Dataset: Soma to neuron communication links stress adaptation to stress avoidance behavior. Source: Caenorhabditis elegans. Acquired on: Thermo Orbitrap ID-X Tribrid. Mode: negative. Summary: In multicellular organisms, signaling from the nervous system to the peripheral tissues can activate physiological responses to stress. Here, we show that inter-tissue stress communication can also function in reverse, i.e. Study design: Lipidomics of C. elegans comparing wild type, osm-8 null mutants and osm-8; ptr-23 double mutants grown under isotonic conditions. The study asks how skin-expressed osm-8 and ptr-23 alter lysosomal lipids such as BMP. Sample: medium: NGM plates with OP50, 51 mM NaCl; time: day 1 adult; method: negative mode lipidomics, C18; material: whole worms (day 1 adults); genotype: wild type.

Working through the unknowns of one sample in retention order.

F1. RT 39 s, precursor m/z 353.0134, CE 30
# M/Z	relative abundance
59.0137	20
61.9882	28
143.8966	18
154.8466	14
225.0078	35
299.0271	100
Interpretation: Ranked ion formulas (unconfirmed): C12H15Cl2N2O4S-, score 0.43. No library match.

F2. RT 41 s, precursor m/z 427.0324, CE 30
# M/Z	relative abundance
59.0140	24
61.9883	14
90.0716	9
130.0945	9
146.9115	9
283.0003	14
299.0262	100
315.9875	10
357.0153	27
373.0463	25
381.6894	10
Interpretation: Ranked ion formulas (unconfirmed): C11H16N4O10PS-, score 0.08. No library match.

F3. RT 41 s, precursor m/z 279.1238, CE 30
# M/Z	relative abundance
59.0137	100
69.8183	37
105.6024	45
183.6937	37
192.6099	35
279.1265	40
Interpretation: Ion formula C15H19O5-; adduct and structure open. This scan alone may not settle the call. The spectrum may be mixed.

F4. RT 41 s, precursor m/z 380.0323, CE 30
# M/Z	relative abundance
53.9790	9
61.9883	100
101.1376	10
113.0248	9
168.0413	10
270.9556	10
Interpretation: Ranked ion formulas (unconfirmed): C16H9F3N3O3S-, score 0.88. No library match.

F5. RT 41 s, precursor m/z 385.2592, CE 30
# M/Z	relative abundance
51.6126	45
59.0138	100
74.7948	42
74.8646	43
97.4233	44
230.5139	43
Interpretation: Ion formula C21H37O6-; adduct and structure open. This scan alone may not settle the call. Much of the strong signal is not assigned to this ion. The spectrum may be mixed.

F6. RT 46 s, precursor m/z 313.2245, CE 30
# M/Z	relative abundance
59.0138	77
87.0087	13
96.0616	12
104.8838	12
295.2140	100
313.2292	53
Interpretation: Mass differences fit H2O to 295.2140. Ranked ion formulas (unconfirmed): C15H29N4O3-, score 0.86. Top candidate: [M-H]- of C15H30N4O3. Assuming C15H29N4O3-: fragment formulas: 295.2140 C15H27N4O2-, 87.0087 C3H3O3-, 59.0138 C2H3O2-. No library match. The spectrum may be mixed.

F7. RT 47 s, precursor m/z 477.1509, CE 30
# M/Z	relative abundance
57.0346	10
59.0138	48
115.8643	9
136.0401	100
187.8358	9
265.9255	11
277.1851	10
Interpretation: Ranked ion formulas (unconfirmed): C22H25N2O10-, score 0.68. Top candidate: [M-H]- of C22H26N2O10. Assuming C22H25N2O10-: assigned ions: 136.0401 C7H6NO2-, 59.0138 C2H3O2-, 57.0346 C3H5O-. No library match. The spectrum may be mixed.

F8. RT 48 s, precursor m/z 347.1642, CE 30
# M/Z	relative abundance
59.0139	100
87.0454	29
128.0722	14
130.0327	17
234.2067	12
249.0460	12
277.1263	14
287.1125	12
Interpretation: Ranked ion formulas (unconfirmed): C15H27N2O5S-, score 0.12. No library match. The spectrum may be mixed.

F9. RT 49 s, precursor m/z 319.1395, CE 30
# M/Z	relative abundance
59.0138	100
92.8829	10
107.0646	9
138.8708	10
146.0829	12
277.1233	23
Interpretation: Ion formula probably C14H23O8-. Estimated probability 0.80. The spectrum may be mixed.
Annotated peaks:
- 59.0138 C2H3O2-

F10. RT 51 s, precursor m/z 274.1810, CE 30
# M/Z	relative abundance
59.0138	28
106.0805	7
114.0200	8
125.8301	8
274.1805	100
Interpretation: C17H24NO2-; most likely C17H25NO2 as [M-H]-. No structure assigned. Estimated probability 0.73.
Annotated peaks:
- 274.1805 C17H24NO2- precursor
- 59.0138 C2H3O2-

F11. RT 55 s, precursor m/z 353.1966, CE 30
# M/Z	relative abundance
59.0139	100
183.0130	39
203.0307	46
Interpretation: Ion formula probably C19H29O6-. Estimated probability 0.85. The spectrum may be mixed.
Annotated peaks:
- 59.0139 C2H3O2-

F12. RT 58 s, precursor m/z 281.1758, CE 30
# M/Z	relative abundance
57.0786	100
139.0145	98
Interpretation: Ion formula probably C16H25O4-. This scan alone may not settle the call. The spectrum may be mixed.

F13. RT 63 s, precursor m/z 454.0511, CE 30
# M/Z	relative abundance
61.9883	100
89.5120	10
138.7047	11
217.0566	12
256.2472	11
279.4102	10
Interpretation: Ion formula probably C19H24Cl4NO3-. Estimated probability 0.63.
Annotated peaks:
- 217.0566 C11H15Cl2-

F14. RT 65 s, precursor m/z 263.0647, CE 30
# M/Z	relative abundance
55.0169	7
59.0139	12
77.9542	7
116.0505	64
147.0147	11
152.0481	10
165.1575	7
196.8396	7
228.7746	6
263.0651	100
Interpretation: Ranked ion formulas (unconfirmed): C16H11N2S-, score 0.14. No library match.

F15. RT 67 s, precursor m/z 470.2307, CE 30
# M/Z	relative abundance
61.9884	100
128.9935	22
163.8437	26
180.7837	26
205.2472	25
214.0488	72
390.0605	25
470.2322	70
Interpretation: Ranked ion formulas (unconfirmed): C23H37NO7P-, score 0.22. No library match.

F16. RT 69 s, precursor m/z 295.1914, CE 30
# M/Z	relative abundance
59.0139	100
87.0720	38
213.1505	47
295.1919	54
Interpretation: C17H27O4-; most likely C17H28O4 as [M-H]-. No structure assigned. Estimated probability 0.71. The spectrum may be mixed.
Annotated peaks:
- 295.1919 C17H27O4- precursor
- 213.1505 C12H21O3- (C5H6O lost)
- 59.0139 C2H3O2-

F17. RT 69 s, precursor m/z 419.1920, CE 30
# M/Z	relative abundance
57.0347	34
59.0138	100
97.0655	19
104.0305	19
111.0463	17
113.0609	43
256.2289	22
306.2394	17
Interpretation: Ion formula C19H31O10-; adduct and structure open. This scan alone may not settle the call. Estimated probability 0.94.
Annotated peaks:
- 113.0609 C6H9O2-
- 97.0655 C6H9O-
- 59.0138 C2H3O2-
- 57.0347 C3H5O-

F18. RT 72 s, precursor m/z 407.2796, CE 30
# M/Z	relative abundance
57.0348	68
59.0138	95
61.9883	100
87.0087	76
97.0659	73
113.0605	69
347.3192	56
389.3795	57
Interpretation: Ion formula probably C24H39O5-. Estimated probability 0.65.
Annotated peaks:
- 113.0605 C6H9O2-
- 97.0659 C6H9O-
- 87.0087 C3H3O3-
- 59.0138 C2H3O2-
- 57.0348 C3H5O-

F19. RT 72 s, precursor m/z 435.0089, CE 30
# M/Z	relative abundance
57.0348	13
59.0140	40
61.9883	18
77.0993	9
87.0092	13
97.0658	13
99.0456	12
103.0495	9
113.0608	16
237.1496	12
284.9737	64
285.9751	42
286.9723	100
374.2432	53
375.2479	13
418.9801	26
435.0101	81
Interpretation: No confident formula. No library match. The spectrum may be mixed.

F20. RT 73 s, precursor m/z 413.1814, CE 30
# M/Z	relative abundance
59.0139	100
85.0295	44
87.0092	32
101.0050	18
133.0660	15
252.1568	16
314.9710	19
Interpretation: Ion formula probably C20H29O9-. Estimated probability 0.76. The spectrum may be mixed.
Annotated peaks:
- 133.0660 C9H9O-
- 87.0092 C3H3O3-
- 85.0295 C4H5O2-
- 59.0139 C2H3O2-

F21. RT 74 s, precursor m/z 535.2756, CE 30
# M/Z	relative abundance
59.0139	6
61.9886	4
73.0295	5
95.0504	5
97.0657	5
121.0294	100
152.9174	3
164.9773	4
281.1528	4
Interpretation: No confident formula. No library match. The spectrum may be mixed.

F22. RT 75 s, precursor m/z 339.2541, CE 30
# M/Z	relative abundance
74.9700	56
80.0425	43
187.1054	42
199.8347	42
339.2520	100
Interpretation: Ion formula probably C20H35O4-. This scan alone may not settle the call. The spectrum may be mixed.
